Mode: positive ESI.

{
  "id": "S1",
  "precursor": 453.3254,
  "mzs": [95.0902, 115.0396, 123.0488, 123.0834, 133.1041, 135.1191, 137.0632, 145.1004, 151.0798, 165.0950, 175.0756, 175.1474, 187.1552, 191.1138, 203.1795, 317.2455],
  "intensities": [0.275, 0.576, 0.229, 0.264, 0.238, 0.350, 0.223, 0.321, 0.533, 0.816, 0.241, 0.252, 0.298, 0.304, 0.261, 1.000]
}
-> Ion formula probably C24H46NaO6+. This scan alone may not settle the call. Observed at 7.0 min.

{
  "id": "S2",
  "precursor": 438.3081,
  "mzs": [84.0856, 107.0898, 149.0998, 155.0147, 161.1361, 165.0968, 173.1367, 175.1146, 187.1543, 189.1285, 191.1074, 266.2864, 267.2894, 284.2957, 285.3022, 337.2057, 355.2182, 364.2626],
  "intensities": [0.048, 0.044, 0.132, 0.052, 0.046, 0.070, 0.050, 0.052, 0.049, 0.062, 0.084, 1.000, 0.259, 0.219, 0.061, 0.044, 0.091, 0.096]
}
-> Ranked ion formulas (unconfirmed): C25H44NO3S+ (score 0.15, explains 76%). Observed at 6.8 min.

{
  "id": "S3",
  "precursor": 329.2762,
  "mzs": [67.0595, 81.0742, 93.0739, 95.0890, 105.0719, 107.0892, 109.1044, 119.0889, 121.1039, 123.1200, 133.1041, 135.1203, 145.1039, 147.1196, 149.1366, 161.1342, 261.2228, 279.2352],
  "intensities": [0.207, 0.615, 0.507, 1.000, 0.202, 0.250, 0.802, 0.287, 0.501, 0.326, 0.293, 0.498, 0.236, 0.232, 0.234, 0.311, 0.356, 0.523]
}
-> Unassigned. Observed at 6.6 min.

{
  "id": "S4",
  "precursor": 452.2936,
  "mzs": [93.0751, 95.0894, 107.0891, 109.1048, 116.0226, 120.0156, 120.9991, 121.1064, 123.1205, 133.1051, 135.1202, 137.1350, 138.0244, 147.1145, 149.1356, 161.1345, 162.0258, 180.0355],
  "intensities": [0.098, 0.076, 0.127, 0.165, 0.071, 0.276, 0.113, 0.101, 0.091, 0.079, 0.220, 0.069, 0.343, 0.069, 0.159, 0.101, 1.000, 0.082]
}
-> Unknown. Observed at 7.0 min.

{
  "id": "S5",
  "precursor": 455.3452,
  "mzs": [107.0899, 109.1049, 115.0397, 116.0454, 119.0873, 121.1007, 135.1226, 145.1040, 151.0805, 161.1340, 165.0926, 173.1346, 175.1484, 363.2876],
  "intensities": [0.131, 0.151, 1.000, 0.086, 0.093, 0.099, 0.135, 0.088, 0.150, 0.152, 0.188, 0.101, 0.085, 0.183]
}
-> No confident match or formula. Observed at 7.3 min.

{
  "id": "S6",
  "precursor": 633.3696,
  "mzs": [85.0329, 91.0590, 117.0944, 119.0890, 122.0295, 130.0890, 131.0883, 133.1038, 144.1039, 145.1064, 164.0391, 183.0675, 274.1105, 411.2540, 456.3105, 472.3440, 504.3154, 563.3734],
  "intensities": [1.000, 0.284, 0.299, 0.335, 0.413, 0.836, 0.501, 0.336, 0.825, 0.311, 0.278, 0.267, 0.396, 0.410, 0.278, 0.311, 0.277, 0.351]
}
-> Unassigned. Observed at 6.0 min.

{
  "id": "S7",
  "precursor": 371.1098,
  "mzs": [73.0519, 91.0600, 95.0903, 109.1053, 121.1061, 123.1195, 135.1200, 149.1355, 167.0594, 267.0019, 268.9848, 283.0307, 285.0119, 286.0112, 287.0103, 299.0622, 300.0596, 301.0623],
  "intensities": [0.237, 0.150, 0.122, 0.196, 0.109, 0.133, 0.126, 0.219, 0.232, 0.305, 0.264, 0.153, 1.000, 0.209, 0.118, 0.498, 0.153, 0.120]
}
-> Likely siloxane background ion. Observed at 8.5 min.

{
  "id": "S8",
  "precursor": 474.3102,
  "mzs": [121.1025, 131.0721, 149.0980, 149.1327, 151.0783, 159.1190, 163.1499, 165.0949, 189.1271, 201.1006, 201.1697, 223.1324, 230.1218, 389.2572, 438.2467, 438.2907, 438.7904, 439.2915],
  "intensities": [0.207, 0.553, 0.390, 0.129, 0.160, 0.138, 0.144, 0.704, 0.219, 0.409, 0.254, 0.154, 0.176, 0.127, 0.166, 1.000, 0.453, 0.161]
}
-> Losses from the precursor: 2 H2O to 438.2907. Observed at 7.1 min.

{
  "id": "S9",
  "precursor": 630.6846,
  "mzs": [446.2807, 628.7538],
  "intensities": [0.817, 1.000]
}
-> Likely inorganic or metal-containing ion. This scan alone may not settle the call. Observed at 11.6 min.

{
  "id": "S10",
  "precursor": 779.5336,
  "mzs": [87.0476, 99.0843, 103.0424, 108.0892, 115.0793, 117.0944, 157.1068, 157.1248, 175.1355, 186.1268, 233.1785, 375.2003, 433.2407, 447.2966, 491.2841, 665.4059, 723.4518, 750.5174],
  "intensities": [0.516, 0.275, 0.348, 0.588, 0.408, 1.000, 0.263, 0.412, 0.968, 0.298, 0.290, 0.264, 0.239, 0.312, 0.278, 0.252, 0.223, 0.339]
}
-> No confident match or formula. Observed at 8.9 min.

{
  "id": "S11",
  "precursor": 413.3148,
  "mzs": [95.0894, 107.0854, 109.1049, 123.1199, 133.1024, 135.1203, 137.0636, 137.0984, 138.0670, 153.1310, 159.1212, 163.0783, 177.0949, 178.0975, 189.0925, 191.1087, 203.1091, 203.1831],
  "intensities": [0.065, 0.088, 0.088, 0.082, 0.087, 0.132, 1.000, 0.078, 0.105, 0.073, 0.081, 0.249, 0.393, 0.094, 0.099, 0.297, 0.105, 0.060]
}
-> Unknown. Observed at 7.0 min.

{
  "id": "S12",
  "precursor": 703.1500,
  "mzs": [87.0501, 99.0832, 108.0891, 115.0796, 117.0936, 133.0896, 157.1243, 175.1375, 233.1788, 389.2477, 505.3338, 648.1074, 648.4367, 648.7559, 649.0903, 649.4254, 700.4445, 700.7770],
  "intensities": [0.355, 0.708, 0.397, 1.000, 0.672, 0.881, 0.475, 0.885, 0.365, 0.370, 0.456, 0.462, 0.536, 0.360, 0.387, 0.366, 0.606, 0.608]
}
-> Likely siloxane background ion. This scan alone may not settle the call. Observed at 9.5 min.

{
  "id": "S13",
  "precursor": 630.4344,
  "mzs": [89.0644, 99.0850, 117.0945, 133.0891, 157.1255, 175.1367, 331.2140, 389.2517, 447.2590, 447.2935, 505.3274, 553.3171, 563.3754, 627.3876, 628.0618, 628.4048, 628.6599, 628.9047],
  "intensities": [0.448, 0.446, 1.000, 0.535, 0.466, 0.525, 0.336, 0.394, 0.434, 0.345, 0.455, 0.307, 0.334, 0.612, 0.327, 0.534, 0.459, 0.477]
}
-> Likely siloxane background ion. This scan alone may not settle the call. Observed at 9.0 min.

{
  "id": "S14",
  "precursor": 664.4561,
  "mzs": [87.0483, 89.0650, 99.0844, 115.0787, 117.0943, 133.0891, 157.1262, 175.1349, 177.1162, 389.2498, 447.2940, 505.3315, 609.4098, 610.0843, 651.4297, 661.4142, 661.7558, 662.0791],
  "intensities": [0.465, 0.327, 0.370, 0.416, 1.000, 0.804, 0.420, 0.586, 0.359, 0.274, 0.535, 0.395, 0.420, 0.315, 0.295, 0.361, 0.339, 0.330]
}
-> Ion formula probably C30H66NO14+. This spectrum alone may not be enough to confirm it. Observed at 9.2 min.

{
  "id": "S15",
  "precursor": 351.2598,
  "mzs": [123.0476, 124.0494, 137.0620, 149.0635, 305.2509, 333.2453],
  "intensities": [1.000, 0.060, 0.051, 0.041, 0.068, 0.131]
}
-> Ranked ion formulas (unconfirmed): C18H39O4S+ (score 0.09, explains 64%). Observed at 6.6 min.

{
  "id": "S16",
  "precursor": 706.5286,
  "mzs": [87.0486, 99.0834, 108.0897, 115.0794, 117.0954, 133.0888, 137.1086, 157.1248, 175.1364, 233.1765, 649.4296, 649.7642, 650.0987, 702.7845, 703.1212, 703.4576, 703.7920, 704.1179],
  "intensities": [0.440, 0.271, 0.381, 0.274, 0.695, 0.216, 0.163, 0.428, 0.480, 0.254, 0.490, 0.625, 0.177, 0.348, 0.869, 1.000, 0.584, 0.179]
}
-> No annotation. Observed at 9.2 min.

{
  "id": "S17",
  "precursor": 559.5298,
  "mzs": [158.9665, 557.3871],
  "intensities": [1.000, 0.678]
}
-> Likely inorganic or metal-containing ion. This scan alone may not settle the call. Observed at 11.6 min.

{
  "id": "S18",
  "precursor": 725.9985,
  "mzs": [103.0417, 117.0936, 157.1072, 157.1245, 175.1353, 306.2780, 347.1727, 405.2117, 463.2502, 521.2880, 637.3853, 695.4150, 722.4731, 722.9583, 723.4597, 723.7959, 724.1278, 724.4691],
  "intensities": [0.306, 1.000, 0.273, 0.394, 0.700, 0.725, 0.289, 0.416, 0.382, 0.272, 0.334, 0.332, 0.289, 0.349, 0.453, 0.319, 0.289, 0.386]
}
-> No annotation. Observed at 8.4 min.

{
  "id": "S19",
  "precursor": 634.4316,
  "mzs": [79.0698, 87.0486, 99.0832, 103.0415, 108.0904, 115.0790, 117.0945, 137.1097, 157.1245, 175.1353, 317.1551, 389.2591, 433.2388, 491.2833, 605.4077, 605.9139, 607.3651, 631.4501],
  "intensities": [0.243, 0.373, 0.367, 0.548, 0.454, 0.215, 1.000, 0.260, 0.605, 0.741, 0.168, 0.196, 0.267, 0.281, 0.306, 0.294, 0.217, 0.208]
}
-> Unassigned. Observed at 8.0 min.

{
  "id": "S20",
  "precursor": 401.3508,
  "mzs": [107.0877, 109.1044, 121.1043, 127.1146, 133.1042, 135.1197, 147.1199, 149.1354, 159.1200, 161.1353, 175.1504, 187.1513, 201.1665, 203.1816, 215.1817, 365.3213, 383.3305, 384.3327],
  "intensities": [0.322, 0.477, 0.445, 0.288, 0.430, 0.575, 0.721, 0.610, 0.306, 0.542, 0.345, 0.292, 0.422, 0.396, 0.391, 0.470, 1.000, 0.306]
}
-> Not annotated. Observed at 5.9 min.

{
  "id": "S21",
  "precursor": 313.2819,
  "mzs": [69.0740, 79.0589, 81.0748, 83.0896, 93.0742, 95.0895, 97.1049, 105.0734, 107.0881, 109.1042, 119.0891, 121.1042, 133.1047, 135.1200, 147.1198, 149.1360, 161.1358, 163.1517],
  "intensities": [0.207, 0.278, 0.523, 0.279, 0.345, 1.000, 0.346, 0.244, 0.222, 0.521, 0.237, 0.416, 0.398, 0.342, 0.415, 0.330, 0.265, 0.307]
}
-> No annotation. Observed at 7.7 min.

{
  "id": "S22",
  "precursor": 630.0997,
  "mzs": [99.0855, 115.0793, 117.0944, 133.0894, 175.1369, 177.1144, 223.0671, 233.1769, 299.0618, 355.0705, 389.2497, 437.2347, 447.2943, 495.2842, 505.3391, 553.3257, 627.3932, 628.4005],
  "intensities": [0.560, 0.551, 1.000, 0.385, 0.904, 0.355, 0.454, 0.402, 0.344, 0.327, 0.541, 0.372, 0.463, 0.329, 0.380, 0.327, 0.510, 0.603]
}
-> Likely siloxane background ion. This scan alone may not settle the call. Observed at 9.0 min.

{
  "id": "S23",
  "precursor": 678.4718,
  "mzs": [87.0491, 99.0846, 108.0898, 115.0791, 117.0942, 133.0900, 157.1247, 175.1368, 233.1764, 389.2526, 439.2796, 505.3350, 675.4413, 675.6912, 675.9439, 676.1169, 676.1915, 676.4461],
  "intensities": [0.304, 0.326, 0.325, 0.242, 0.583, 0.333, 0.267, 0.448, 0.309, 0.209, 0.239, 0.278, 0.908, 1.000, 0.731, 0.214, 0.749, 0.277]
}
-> Not annotated. Observed at 9.8 min.

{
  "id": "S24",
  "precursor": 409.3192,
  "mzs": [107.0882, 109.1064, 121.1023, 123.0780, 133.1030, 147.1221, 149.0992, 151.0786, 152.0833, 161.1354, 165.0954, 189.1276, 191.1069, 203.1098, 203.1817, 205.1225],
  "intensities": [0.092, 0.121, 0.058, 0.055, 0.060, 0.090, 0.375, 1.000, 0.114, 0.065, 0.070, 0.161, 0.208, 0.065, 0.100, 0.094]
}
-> Not annotated. Observed at 8.0 min.

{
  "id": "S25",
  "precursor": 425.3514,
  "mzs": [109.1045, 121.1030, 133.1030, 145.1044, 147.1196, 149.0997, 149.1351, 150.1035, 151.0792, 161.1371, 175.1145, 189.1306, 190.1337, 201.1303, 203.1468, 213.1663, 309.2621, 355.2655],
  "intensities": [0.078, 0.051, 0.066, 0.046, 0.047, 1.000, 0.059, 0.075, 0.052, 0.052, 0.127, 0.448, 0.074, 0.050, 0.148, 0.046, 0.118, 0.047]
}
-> Unknown. Observed at 6.8 min.

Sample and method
Sample origin: Mus musculus
Acquired on: impact
Preparation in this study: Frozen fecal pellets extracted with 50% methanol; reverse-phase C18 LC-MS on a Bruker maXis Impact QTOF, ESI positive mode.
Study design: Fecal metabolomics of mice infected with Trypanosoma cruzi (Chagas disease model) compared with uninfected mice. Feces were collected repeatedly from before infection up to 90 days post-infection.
Sample metadata: latitude and longitude as deposited: 32.84 N, 117.26 W; infection phase: post; method: LC-MS C18 positive ESI, maXis Impact; treatment: uninfected control; time: day 90 post-infection; health: healthy; extract: 50% methanol; material: feces
